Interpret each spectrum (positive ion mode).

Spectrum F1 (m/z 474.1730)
- 345.132 = 999
- 327.119 = 652
- 346.135 = 223
- 328.124 = 144
- 287.075 = 125
- 284.114 = 100 [C14H14N5O2+]
- 302.124 = 91
- 259.120 = 84
- 132.045 = 54 [C8H6NO+]
- 347.138 = 38
Identity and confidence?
Likely Folinic acid, Nc1nc(=O)c2c([nH]1)NCC(CNc1ccc(C(=O)NC(CCC(=O)O)C(=O)O)cc1)N2C=O (C20H23N7O7, [M+H]+). Likely class: Carboxylic acids and derivatives. RT = 1.1 min.
Possible structures for C20H23N7O7 [M+H]+ (probability): Folinic acid, Nc1nc(=O)c2c([nH]1)NCC(CNc1ccc(C(=O)NC(CCC(=O)O)C(=O)O)cc1)N2C=O 0.75 | CN1C(=O)c2nc(N)nc(=O)n2CC1CNc1ccc(C(=O)NC(CCC(=O)O)C(=O)O)cc1 0.05 | 10-Formyltetrahydrofolate, Nc1nc2c(c(=O)[nH]1)NC(CN(C=O)c1ccc(C(=O)NC(CCC(=O)O)C(=O)O)cc1)CN2 0.03 | other 0.17

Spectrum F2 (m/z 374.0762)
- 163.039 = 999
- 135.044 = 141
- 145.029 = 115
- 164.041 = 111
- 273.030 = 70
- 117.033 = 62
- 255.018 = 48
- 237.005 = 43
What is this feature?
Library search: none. No confident formula. RT = 2.2 min

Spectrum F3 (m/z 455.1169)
- 455.115 = 999 [C18H24NaO12+ (precursor)]
- 329.083 = 425 [C12H18NaO9+]
- 140.068 = 132
- 185.043 = 119 [C8H9O5+]
- 330.089 = 105
- 149.019 = 97
- 127.038 = 73 [C6H7O3+]
- 353.079 = 54
Annotation?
[M+Na]+ of C18H24O12; a weak lead is Licoagroside B, Cc1occc(=O)c1OC1OC(COC(=O)CC(C)(O)CC(=O)O)C(O)C(O)C1O or something close to it. RT = 2.6 min.
Possible structures for C18H24O12 [M+Na]+ (probability): Licoagroside B, Cc1occc(=O)c1OC1OC(COC(=O)CC(C)(O)CC(=O)O)C(O)C(O)C1O 0.34 | other 0.66

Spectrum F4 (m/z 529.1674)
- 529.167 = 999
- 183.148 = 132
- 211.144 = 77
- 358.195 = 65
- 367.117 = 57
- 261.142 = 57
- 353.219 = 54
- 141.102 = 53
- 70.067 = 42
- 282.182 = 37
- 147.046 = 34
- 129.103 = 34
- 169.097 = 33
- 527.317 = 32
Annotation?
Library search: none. No confident formula. Losses from the precursor: C6H10O5 to 367.117. Fragments with one fitting formula: 141.102 C7H13N2O+, 129.103 C6H13N2O+. RT = 3.2 min

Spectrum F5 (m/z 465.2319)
- 153.126 = 999 [C10H17O+]
- 109.101 = 489 [C8H13+]
- 133.049 = 147 [C5H9O4+]
- 135.117 = 114 [C10H15+]
- 115.037 = 98 [C5H7O3+]
- 154.130 = 85
- 97.028 = 65 [C5H5O2+]
- 87.044 = 59 [C4H7O2+]
- 85.029 = 47 [C4H5O2+]
- 145.049 = 45 [C6H9O4+]
- 127.037 = 45
- 267.159 = 34
- 110.103 = 31
Best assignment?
Likely formula C21H36O11 ([M+H]+, ion C21H37O11+). RT = 3.7 min

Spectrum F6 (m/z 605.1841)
- 161.058 = 999 [C10H9O2+]
- 151.038 = 268 [C8H7O3+]
- 133.063 = 139 [C9H9O+]
- 162.064 = 103
- 131.049 = 97 [C9H7O+]
- 165.055 = 75 [C9H9O3+]
- 163.073 = 67
- 105.071 = 58
- 145.047 = 57
- 195.066 = 56 [C10H11O4+]
- 219.099 = 50 [C13H15O3+]
- 339.120 = 39
- 137.058 = 34
- 157.063 = 31
Best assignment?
Tentative composition C29H33O14+. RT = 4.0 min

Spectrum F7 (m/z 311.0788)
- 156.075 = 999 [C6H10N3O2+ (piece *Nc1cc(OC)nc(OC)n1)]
- 156.010 = 420 [C6H6NO2S+ (piece *S(=O)(=O)c1ccc(N)cc1)]
- 108.043 = 311 [C6H6NO+]
- 311.077 = 225 [C12H15N4O4S+ (precursor)]
- 92.049 = 149 [C6H6N+ (piece *c1ccc(N)cc1)]
- 245.101 = 140 [C12H13N4O2+]
- 154.058 = 117
- 218.020 = 75
- 155.067 = 71
- 141.051 = 61
- 157.078 = 52
- 173.058 = 43
- 230.079 = 38
Identity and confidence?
Likely Sulfadimethoxine, COc1cc(NS(=O)(=O)c2ccc(N)cc2)nc(OC)n1 (C12H14N4O4S, [M+H]+). Likely class: Benzene and substituted derivatives. RT = 4.3 min.
Possible structures for C12H14N4O4S [M+H]+ (probability): Sulfadimethoxine, COc1cc(NS(=O)(=O)c2ccc(N)cc2)nc(OC)n1 0.79 | sulphamoprine, COc1cc(OC)nc(NS(=O)(=O)c2ccc(N)cc2)n1 0.09 | Sulfadoxine, COc1ncnc(NS(=O)(=O)c2ccc(N)cc2)c1OC 0.05 | other 0.07

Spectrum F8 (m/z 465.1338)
- 421.144 = 999 [C19H26NaO9+]
- 465.132 = 810 [C20H26NaO11+ (precursor)]
- 137.130 = 510
- 379.135 = 302 [C17H24NaO8+]
- 133.048 = 289 [C5H9O4+]
- 422.146 = 188
- 217.081 = 177
- 216.075 = 143 [C11H13NaO3+•]
- 271.041 = 139 [C9H12NaO8+]
- 115.039 = 123 [C5H7O3+]
- 201.052 = 122 [C10H10NaO3+]
- 97.027 = 113
- 227.051 = 109 [C8H12NaO6+]
- 380.135 = 84
What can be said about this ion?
Likely formula C20H26O11 ([M+Na]+, ion C20H26NaO11+). This scan alone may not settle the call. RT = 4.4 min.
Possible structures for C20H26O11 [M+Na]+ (probability): CC=Cc1cc(OC)c(OC2OC(COC(=O)CC(=O)O)C(O)C(O)C2O)c(OC)c1 (in silico) 0.14 | other 0.86

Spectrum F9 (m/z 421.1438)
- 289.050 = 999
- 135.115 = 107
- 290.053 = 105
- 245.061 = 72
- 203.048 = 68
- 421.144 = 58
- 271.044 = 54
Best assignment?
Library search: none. Formula candidates: C16H25N2O11+ (score 0.39, explains 100%). RT = 4.5 min

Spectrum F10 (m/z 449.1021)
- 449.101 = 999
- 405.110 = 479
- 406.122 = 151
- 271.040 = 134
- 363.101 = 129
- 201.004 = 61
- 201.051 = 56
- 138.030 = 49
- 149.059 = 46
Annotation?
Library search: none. No confident formula. Losses from the precursor: CO2 to 405.110, C3H2O3 to 363.101. RT = 4.5 min

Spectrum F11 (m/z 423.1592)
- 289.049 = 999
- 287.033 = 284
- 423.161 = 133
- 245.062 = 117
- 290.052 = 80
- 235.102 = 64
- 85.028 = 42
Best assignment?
The ion is C19H28NaO9+. This scan alone may not settle the call. Some main peaks are unassigned, so the spectrum may be mixed. RT = 4.6 min

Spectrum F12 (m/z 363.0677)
- 177.052 = 999
- 145.027 = 632 [C9H5O2+]
- 169.012 = 557 [C7H5O5+]
- 123.006 = 463
- 141.016 = 359
- 149.059 = 108 [C9H9O2+]
- 117.032 = 67 [C8H5O+]
- 178.058 = 62
- 146.029 = 59
- 194.055 = 50
- 170.014 = 42
Identity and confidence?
Likely formula C17H14O9 ([M+H]+, ion C17H15O9+). RT = 4.6 min

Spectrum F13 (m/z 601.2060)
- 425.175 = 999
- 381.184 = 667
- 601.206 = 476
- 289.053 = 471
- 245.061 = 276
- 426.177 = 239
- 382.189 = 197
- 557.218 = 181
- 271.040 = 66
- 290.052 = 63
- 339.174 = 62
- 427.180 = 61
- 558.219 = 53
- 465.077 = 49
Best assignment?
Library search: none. No confident formula. Losses from the precursor: CO2 to 557.218, C6H8O6 to 425.175. RT = 4.7 min

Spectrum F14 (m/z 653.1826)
- 121.028 = 999 [C7H5O2+]
- 162.065 = 727
- 291.064 = 262 [C18H11O4+]
- 323.090 = 151 [C19H15O5+]
- 161.058 = 140 [C10H9O2+]
- 136.075 = 114
- 163.073 = 97
- 292.065 = 75
- 295.091 = 73
- 324.097 = 69
- 122.031 = 61
- 86.095 = 50
Best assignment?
Tentative composition C33H33O14+. RT = 5.1 min

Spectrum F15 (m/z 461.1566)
- 291.099 = 999 [C19H15O3+]
- 137.058 = 767 [C8H9O2+]
- 292.104 = 389
- 121.027 = 380 [C7H5O2+]
- 260.079 = 356
- 161.058 = 355
- 231.078 = 346 [C17H11O+]
- 259.072 = 329 [C18H11O2+]
- 199.074 = 276 [C13H11O2+]
- 276.076 = 272 [C18H12O3+•]
- 263.106 = 266 [C18H15O2+]
- 323.125 = 199 [C20H19O4+]
- 248.080 = 162
- 232.084 = 148
What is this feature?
Likely formula C27H24O7 ([M+H]+, ion C27H25O7+). RT = 5.4 min

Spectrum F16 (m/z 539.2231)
- 177.053 = 999 [C10H9O3+ feruloyl acylium]
- 137.058 = 231 [C8H9O2+ (piece *Cc1ccc(O)c(OC)c1)]
- 145.028 = 220 [C9H5O2+]
- 178.056 = 140
- 163.075 = 96 [C10H11O2+]
- 195.065 = 72 [C10H11O4+ (piece *OC(=O)C=Cc1ccc(O)c(OC)c1)]
- 146.032 = 39
- 151.075 = 32
Annotation?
Likely Hanultarin, COc1cc(C=CC(=O)OCC(Cc2ccc(O)c(OC)c2)C(CO)Cc2ccc(O)c(OC)c2)ccc1O (C30H34O9, [M+H]+). Likely class: Dibenzylbutane lignans. RT = 5.5 min.
Possible structures for C30H34O9 [M+H]+ (probability): Hanultarin, COc1cc(C=CC(=O)OCC(Cc2ccc(O)c(OC)c2)C(CO)Cc2ccc(O)c(OC)c2)ccc1O 0.74 | other 0.26

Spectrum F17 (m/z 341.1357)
- 240.230 = 999
- 137.058 = 732 [C8H9O2+]
- 187.073 = 187 [C12H11O2+]
- 219.080 = 126 [C16H11O+]
- 291.102 = 106 [C19H15O3+]
- 129.067 = 84
- 248.079 = 84
- 296.100 = 83
- 251.102 = 72
- 231.077 = 69
- 217.084 = 68 [C13H13O3+]
- 241.231 = 67
- 191.087 = 66
- 157.063 = 58 [C11H9O+]
Identity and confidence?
Tentative composition C20H21O5+. This scan alone may not settle the call. RT = 5.7 min.
Possible structures for C20H22O6 [M+H-H2O]+ (probability): Dehydrodiconiferyl alcohol, COc1cc(C2Oc3c(OC)cc(C=CCO)cc3C2CO)ccc1O 0.08 | COc1cc(C2Oc3cc(C=CCO)cc(OC)c3C2CO)ccc1O 0.03 | other 0.89

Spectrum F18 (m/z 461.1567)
- 121.027 = 999 [C7H5O2+]
- 291.099 = 613 [C19H15O3+]
- 323.127 = 422 [C20H19O4+]
- 289.082 = 239
- 321.111 = 173 [C20H17O4+]
- 292.105 = 161
- 290.089 = 148
- 261.090 = 140 [C18H13O2+]
- 263.102 = 125
- 324.129 = 99
- 293.082 = 90 [C18H13O4+]
- 306.090 = 90
- 122.031 = 74
- 308.100 = 67
Best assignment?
Likely formula C27H24O7 ([M+H]+, ion C27H25O7+). RT = 5.7 min

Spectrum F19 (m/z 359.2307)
- 359.231 = 999 [C21H31N2O3+ (precursor)]
- 162.090 = 308 [C10H12NO+]
- 272.199 = 160 [C18H26NO+]
- 300.194 = 108 [C19H26NO2+]
- 314.208 = 77 [C20H28NO2+]
- 341.218 = 54
- 206.101 = 49
- 174.090 = 43 [C11H12NO+]
- 148.075 = 43 [C9H10NO+]
- 153.127 = 40 [C10H17O+]
- 163.095 = 40
- 189.079 = 39 [C11H11NO2+•]
- 161.081 = 39
- 301.198 = 37
Which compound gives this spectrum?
Likely formula C21H30N2O3 ([M+H]+, ion C21H31N2O3+). RT = 6.0 min

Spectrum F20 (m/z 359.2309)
- 359.230 = 999 [C21H31N2O3+ (precursor)]
- 162.090 = 264 [C10H12NO+]
- 148.074 = 148
- 300.193 = 106 [C19H26NO2+]
- 272.200 = 73 [C18H26NO+]
- 342.202 = 46
- 206.102 = 46
- 314.210 = 44 [C20H28NO2+]
- 163.091 = 38
- 189.078 = 34 [C11H11NO2+•]
- 161.080 = 32
- 147.066 = 29 [C9H9NO+•]
- 188.069 = 29 [C11H10NO2+]
- 207.108 = 28
Best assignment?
Likely formula C21H30N2O3 ([M+H]+, ion C21H31N2O3+). RT = 6.0 min

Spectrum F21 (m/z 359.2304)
- 359.230 = 999 [C21H31N2O3+ (precursor)]
- 162.090 = 454 [C10H12NO+]
- 148.074 = 108
- 206.104 = 75 [C11H14N2O2+•]
- 300.195 = 71 [C19H26NO2+]
- 207.110 = 61
- 272.200 = 58 [C18H26NO+]
- 163.093 = 51
- 314.208 = 48 [C20H28NO2+]
- 174.090 = 41 [C11H12NO+]
- 189.075 = 38
- 161.082 = 37
- 160.074 = 36 [C10H10NO+]
- 153.126 = 31 [C10H17O+]
Which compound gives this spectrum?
Likely formula C21H30N2O3 ([M+H]+, ion C21H31N2O3+). RT = 6.0 min

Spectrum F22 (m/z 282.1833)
- 182.095 = 999 [C13H12N+]
- 196.110 = 765 [C14H14N+]
- 282.183 = 592 [C19H24NO+ (precursor)]
- 168.080 = 521 [C12H10N+]
- 170.094 = 341 [C12H12N+]
- 130.064 = 253 [C9H8N+]
- 210.089 = 225
- 183.100 = 225
- 196.074 = 210 [C13H10NO+]
- 197.080 = 208
- 224.104 = 199
- 254.186 = 192
- 198.090 = 188 [C13H12NO+]
- 226.157 = 186 [C16H20N+]
Best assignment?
Likely formula C19H23NO ([M+H]+, ion C19H24NO+). RT = 6.0 min

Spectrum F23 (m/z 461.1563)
- 291.099 = 999 [C19H15O3+]
- 137.058 = 711 [C8H9O2+]
- 231.079 = 331 [C17H11O+]
- 161.058 = 321 [C10H9O2+]
- 292.104 = 316
- 259.073 = 240 [C18H11O2+]
- 263.104 = 228 [C18H15O2+]
- 260.080 = 219
- 199.072 = 210
- 276.076 = 201 [C18H12O3+•]
- 323.125 = 187 [C20H19O4+]
- 121.028 = 134 [C7H5O2+]
- 248.081 = 121 [C17H12O2+•]
- 138.062 = 107
Which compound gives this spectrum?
Likely formula C27H24O7 ([M+H]+, ion C27H25O7+). RT = 6.2 min

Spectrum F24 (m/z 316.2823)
- 280.262 = 999 [C18H34NO+]
- 298.273 = 591 [C18H36NO2+]
- 95.085 = 318 [C7H11+]
- 316.281 = 316 [C18H38NO3+ (precursor)]
- 250.251 = 302 [C17H32N+]
- 60.046 = 249
- 262.251 = 220 [C18H32N+]
- 281.266 = 180
- 93.069 = 167 [C7H9+]
- 81.071 = 158
- 109.100 = 155 [C8H13+]
- 268.263 = 115 [C17H34NO+]
- 107.085 = 99 [C8H11+]
- 91.052 = 97
Which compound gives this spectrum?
Likely formula C18H37NO3 ([M+H]+, ion C18H38NO3+). RT = 6.2 min

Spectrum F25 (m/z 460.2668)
- 119.084 = 999 [C9H11+]
- 135.079 = 685 [C9H11O+]
- 291.100 = 291
- 137.059 = 199 [C8H9O2+]
- 120.088 = 157
- 292.104 = 130
- 107.085 = 122 [C8H11+]
- 260.078 = 117
- 161.057 = 112
- 199.075 = 104 [C13H11O2+]
- 259.072 = 104
- 136.083 = 90
- 276.077 = 76
- 121.028 = 75 [C7H5O2+]
What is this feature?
Tentative composition C26H38NO6+. This scan alone may not settle the call. RT = 6.3 min

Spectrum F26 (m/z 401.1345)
- 107.048 = 999 [C7H7O+]
- 263.105 = 810 [C18H15O2+]
- 131.048 = 700 [C9H7O+]
- 245.096 = 304 [C18H13O+]
- 169.065 = 296 [C12H9O+]
- 121.027 = 228 [C7H5O2+]
- 248.082 = 220 [C17H12O2+•]
- 220.089 = 215
- 235.110 = 202 [C17H15O+]
- 202.073 = 183
- 264.106 = 154
- 246.094 = 141
- 231.079 = 116 [C17H11O+]
- 108.051 = 113
Which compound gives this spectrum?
Tentative composition C25H21O5+. RT = 6.4 min

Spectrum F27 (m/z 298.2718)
- 280.261 = 999 [C18H34NO+]
- 250.250 = 303 [C17H32N+]
- 281.264 = 214
- 262.252 = 161 [C18H32N+]
- 95.085 = 119 [C7H11+]
- 93.069 = 89 [C7H9+]
- 251.255 = 81
- 81.069 = 78 [C6H9+]
- 91.054 = 71 [C7H7+]
- 107.081 = 63
- 94.065 = 62 [C6H8N+]
- 82.065 = 53 [C5H8N+]
- 79.055 = 47 [C6H7+]
- 83.084 = 47 [C6H11+]
Which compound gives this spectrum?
A weak lead: SPB 18:2;O2, C18H35NO2, [M+H]+. RT = 6.4 min

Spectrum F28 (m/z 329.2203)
- 329.220 = 999 [C20H29N2O2+ (precursor)]
- 186.089 = 270 [C12H12NO+]
- 200.106 = 182 [C13H14NO+]
- 229.094 = 172
- 172.074 = 102 [C11H10NO+]
- 214.121 = 90 [C14H16NO+]
- 284.201 = 54 [C19H26NO+]
- 230.102 = 42 [C13H14N2O2+•]
- 144.079 = 38 [C10H10N+]
- 205.095 = 37 [C11H13N2O2+]
- 187.094 = 37
- 201.112 = 35
- 189.099 = 32
- 228.135 = 31
Annotation?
Tentative composition C20H29N2O2+. RT = 6.7 min

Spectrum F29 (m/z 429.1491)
- 191.069 = 999 [C11H11O3+]
- 209.080 = 711 [C11H13O4+]
- 161.058 = 693
- 207.064 = 537 [C11H11O4+]
- 219.100 = 489
- 133.063 = 481 [C9H9O+]
- 235.058 = 310
- 329.097 = 290 [C16H18NaO6+]
- 137.058 = 241 [C8H9O2+]
- 177.053 = 220 [C10H9O3+]
- 189.089 = 177
- 179.070 = 176 [C10H11O3+]
- 217.085 = 168 [C13H13O3+]
- 165.053 = 166 [C9H9O3+]
What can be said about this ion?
[M+Na]+ of C21H26O8; a weak lead is CC=C(C)C(=O)OC(c1cc(OC)c2c(c1)OCO2)C(C)OC(=O)C1(C)OC1C or something close to it. Likely class: Benzodioxoles. RT = 6.8 min.
Possible structures for C21H26O8 [M+Na]+ (probability): CC=C(C)C(=O)OC(c1cc(OC)c2c(c1)OCO2)C(C)OC(=O)C1(C)OC1C 0.19 | COc1cc(C(OC(=O)C=C(C)C)C(C)OC(=O)C2(C)OC2C)cc2c1OCO2 0.14 | other 0.67

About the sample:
Source given for the study: food metagenome
Mass spectrometer: maXis
Material: food
Extract: ethanol-water
Method: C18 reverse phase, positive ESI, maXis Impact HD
Data set: GFOP - Food - Plate1-26;28
MassIVE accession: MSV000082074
